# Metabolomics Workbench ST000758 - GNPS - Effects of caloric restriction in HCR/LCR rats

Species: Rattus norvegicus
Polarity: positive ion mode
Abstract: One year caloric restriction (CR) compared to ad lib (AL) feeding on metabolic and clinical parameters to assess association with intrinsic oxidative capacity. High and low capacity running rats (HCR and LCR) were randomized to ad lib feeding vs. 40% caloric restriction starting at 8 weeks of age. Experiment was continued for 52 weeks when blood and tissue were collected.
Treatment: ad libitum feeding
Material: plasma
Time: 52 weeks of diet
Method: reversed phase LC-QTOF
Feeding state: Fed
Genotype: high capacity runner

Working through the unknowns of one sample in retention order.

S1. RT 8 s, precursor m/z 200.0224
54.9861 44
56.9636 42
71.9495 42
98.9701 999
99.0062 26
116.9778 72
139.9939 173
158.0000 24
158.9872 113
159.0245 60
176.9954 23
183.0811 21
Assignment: Reads as calcium adduct ion (CaC6H10NO4+). A better scan would help confirm this.

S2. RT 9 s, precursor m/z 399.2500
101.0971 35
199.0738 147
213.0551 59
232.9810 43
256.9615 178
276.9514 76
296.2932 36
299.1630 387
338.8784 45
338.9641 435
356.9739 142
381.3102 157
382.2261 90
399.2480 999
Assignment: Composition C18H40O7P+; not identified further.

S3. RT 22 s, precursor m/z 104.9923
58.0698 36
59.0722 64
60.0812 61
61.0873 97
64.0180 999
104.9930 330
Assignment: No annotation.

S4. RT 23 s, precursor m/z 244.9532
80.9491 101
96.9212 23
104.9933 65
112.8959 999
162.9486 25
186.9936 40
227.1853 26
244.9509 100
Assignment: Reads as inorganic or metal-containing ion.

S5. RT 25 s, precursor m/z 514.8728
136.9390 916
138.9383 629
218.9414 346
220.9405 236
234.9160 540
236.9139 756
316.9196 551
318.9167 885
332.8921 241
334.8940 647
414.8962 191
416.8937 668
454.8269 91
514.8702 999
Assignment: Reads as inorganic or metal-containing ion.

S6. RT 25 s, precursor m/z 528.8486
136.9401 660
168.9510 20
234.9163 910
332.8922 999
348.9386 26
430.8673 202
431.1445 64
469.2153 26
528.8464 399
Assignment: Reads as inorganic or metal-containing ion.

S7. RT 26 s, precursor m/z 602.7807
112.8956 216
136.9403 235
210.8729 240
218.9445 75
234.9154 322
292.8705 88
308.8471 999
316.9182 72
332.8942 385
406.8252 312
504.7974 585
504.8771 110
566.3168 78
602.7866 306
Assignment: Reads as inorganic or metal-containing ion.

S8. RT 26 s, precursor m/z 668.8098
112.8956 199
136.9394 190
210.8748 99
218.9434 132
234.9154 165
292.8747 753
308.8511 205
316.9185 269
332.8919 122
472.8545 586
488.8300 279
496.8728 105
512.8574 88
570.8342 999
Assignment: Reads as inorganic or metal-containing ion.

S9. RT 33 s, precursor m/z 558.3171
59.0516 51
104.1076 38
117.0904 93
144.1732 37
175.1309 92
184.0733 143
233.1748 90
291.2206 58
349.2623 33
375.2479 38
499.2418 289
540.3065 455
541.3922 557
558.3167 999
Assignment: Ion formula probably C26H50NNaO8P+.
Fragment ions: 558.3167 precursor | 540.3065 C26H48NNaO7P+ | 499.2418 C23H41NaO8P+ | 233.1748 C12H25O4+ | 117.0904 C6H13O2+ | 104.1076 C5H14NO+

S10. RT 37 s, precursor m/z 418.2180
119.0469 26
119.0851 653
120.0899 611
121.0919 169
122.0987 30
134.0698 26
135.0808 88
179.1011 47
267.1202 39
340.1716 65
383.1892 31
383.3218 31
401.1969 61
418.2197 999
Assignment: Small ions: 135.0808 C9H11O+, 119.0851 C9H11+. Formula candidates: C21H33NNaO6+ (score 0.09, explains 63%).

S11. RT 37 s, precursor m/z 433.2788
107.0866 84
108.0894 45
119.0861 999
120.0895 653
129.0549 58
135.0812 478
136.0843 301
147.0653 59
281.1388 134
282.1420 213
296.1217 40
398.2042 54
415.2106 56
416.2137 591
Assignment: Small ions: 135.0812 C9H11O+, 129.0549 C6H9O3+, 119.0861 C9H11+.

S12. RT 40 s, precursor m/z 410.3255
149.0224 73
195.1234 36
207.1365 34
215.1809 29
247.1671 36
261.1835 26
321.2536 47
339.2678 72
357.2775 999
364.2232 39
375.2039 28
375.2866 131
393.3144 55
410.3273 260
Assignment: Likely Deoxycholic acid, CC(CCC(=O)O)C1CCC2C3CCC4CC(O)CCC4(C)C3CC(O)C12C or a close isomer (C24H40O4, [M+NH4]+). Class: Steroids and steroid derivatives. A better scan would help confirm this.
Candidates for C24H40O4 [M+NH4]+, with the chance of each: Deoxycholic acid, CC(CCC(=O)O)C1CCC2C3CCC4CC(O)CCC4(C)C3CC(O)C12C 30% | ChenoDeoxyCholic acid, CC(CCC(=O)O)C1CCC2C3C(O)CC4CC(O)CCC4(C)C3CCC12C 6% | Hyodeoxycholic acid, CC(CCC(=O)O)C1CCC2C3CC(O)C4CC(O)CCC4(C)C3CCC12C 6% | CC(CCC(=O)O)C1CCC2C3CCC4CC(O)CCC4(C)C3C(O)CC12C 4% | 1beta,3alpha-Dihydroxy-5beta-cholan-24-oic Acid, CC(CCC(=O)O)C1CCC2C3CCC4CC(O)CC(O)C4(C)C3CCC12C 3% | not listed 51%
Fragment ions: 410.3273 precursor | 357.2775 C24H37O2+ | 339.2678 C24H35O+ | 149.0224 C8H5O3+

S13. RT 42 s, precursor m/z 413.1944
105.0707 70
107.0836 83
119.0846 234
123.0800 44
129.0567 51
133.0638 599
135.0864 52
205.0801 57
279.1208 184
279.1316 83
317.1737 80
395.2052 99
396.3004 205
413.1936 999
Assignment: Likely formula C24H28O6 ([M+H]+, ion C24H29O6+). A better scan would help confirm this.
Fragment ions: 413.1936 precursor | 317.1737 C19H25O4+ | 279.1208 C15H19O5+ | 133.0638 C9H9O+ | 123.0800 C8H11O+ | 119.0846 C9H11+ | 105.0707 C8H9+

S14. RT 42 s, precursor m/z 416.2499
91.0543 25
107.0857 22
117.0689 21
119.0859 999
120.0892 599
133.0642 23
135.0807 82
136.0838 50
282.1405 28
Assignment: Small ions: 135.0807 C9H11O+, 119.0859 C9H11+.

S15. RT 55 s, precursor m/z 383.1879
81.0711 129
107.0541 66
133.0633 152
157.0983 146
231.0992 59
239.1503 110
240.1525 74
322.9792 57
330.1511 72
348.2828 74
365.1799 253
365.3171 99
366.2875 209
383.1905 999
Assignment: Precursor loses H2O to 365.1799.

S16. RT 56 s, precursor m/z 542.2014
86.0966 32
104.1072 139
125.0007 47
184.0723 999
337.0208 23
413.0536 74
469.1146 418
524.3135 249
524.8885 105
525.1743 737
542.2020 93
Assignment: Precursor loses NH3 to 525.1743. Small ions: 104.1072 C5H14NO+.

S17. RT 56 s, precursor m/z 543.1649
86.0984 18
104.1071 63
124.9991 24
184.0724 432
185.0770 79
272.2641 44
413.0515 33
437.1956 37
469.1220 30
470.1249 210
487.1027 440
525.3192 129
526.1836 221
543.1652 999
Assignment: Precursor loses C4H8 to 487.1027. Small ions: 104.1071 C5H14NO+.

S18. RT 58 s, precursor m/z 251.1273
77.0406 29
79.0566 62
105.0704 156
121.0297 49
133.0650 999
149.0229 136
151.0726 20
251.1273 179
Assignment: Likely formula C14H18O4 ([M+H]+, ion C14H19O4+). A better scan would help confirm this.
Candidates for C14H18O4 [M+H]+, with the chance of each: 2-methylpropanoyloxymethyl 4-ethylbenzoate, CCc1ccc(C(=O)OCOC(=O)C(C)C)cc1 13% | not listed 87%
Fragment ions: 251.1273 precursor | 149.0229 C8H5O3+ | 133.0650 C9H9O+ | 105.0704 C8H9+

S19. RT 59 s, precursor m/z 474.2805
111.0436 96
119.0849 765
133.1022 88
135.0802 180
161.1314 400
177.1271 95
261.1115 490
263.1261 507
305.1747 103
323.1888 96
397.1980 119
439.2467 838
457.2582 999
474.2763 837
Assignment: Precursor loses H2O + NH3 to 439.2467. Small ions: 133.1022 C10H13+, 119.0849 C9H11+. Formula candidates: C25H41NNaO6+ (score 0.28, explains 91%).

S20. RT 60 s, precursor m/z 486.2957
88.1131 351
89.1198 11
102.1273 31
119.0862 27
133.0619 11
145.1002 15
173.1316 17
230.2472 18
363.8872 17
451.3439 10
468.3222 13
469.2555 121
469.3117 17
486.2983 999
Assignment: Small ions: 119.0862 C9H11+, 102.1273 C6H16N+, 88.1131 C5H14N+.

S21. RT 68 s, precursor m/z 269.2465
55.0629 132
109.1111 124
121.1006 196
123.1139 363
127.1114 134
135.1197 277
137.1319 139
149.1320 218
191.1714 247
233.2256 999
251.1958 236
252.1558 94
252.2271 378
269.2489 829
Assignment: Ion formula probably C17H33O2+.

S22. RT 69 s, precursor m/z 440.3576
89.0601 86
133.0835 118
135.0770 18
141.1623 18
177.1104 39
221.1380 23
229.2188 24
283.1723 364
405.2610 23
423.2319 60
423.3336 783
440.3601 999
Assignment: Likely formula C22H46O7 ([M+NH4]+, ion C22H50NO7+). A better scan would help confirm this.
Candidates for C22H46O7 [M+NH4]+, with the chance of each: CCCCCCCCCCOCCOCCOCCOCCOCCOCCO 35% | CC(C)CCCCCCCOCCOCCOCCOCCOCCOCCO 4% | not listed 61%
Fragment ions: 440.3601 precursor | 423.3336 C22H47O7+ | 89.0601 C4H9O2+

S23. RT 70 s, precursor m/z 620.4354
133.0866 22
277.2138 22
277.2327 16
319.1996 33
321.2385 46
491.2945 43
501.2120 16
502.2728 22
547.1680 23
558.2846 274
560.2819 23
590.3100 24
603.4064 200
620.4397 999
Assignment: Ion formula probably C32H62NO10+.

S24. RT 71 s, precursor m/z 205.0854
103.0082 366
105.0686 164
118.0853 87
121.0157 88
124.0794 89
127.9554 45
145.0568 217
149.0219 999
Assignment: Composition C12H13O3+; not identified further. A better scan would help confirm this.

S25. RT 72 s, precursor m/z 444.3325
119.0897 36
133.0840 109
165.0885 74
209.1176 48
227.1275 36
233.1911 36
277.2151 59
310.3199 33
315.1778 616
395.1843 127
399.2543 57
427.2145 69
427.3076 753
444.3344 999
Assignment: Composition C24H46NO6+; not identified further. A better scan would help confirm this.

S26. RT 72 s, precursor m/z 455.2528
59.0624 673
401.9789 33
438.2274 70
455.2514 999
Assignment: Composition C26H35N2O5+; not identified further. Another ion of the same compound would help confirm this.

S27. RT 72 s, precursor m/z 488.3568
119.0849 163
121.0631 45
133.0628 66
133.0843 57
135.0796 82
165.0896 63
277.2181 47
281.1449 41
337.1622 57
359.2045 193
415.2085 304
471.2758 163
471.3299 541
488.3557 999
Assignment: [M+NH4]+ of C26H46O7, probably CC(C)(C)CC(C)(C)c1ccc(OCCOCCOCCOCCOCCOCCO)cc1. Class: Benzene and substituted derivatives. A better scan would help confirm this.
Candidates for C26H46O7 [M+NH4]+, with the chance of each: CC(C)(C)CC(C)(C)c1ccc(OCCOCCOCCOCCOCCOCCO)cc1 73% | not listed 27%
Fragment ions: 488.3557 precursor | 471.3299 C26H47O7+ | 359.2045 C18H31O7+ | 135.0796 C9H11O+ | 119.0849 C9H11+

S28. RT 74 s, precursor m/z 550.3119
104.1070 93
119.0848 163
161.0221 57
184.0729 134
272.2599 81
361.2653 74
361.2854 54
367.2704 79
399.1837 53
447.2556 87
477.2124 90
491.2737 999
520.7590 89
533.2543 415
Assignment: Small ions: 119.0848 C9H11+, 104.1070 C5H14NO+.

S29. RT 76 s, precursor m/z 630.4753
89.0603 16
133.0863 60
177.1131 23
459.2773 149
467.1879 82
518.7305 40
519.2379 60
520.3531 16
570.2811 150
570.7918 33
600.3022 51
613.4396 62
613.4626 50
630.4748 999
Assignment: Likely formula C31H64O11 ([M+NH4]+, ion C31H68NO11+).
